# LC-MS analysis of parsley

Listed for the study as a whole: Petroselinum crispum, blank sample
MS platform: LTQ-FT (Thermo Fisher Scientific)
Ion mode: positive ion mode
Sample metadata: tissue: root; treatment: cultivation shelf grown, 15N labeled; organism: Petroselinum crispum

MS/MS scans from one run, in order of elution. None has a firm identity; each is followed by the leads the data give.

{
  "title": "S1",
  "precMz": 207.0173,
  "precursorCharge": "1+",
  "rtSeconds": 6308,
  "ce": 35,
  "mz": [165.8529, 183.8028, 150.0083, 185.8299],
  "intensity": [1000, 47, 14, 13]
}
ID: Reads as inorganic or metal-containing ion. Estimated probability 0.65.

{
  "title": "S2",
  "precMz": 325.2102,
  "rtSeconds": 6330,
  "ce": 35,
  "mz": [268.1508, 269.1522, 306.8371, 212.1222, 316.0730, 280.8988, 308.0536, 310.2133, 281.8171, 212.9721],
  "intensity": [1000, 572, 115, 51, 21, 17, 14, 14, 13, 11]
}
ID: Best ion formula, uncertain: C20H26N3O+. The selected precursor is its M+1 isotope peak.

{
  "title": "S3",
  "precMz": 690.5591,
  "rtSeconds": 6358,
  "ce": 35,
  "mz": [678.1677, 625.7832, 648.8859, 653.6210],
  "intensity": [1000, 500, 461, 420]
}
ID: Reads as inorganic or metal-containing ion. Estimated probability 0.65. The spectrum may be mixed.

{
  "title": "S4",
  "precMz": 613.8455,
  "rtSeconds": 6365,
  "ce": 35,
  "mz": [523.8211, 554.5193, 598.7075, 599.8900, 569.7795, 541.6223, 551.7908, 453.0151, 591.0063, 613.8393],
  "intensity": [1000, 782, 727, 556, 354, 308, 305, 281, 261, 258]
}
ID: Reads as inorganic or metal-containing ion. Estimated probability 0.65.

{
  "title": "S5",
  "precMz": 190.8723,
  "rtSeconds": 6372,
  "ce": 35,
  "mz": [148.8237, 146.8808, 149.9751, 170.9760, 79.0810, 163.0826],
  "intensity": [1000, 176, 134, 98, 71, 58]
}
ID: Reads as inorganic or metal-containing ion. Estimated probability 0.65.

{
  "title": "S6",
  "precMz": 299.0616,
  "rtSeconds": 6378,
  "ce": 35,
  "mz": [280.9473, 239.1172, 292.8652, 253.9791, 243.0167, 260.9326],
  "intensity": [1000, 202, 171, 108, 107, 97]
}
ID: Reads as inorganic or metal-containing ion. Estimated probability 0.65.

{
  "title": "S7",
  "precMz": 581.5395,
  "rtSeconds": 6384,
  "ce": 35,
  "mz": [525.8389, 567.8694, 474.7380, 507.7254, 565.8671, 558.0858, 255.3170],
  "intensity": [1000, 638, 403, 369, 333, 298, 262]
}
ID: Reads as inorganic or metal-containing ion. Estimated probability 0.65. The spectrum may be mixed.

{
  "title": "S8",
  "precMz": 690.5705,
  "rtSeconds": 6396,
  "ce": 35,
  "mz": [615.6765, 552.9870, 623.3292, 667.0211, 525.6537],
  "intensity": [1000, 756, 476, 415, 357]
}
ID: Reads as inorganic or metal-containing ion. Estimated probability 0.65. The spectrum may be mixed.

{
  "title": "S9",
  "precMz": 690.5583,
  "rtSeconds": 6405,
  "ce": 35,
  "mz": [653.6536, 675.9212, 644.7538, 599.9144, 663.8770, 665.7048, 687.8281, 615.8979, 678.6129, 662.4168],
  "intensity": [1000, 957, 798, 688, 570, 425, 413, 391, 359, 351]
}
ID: Reads as inorganic or metal-containing ion. Estimated probability 0.65.
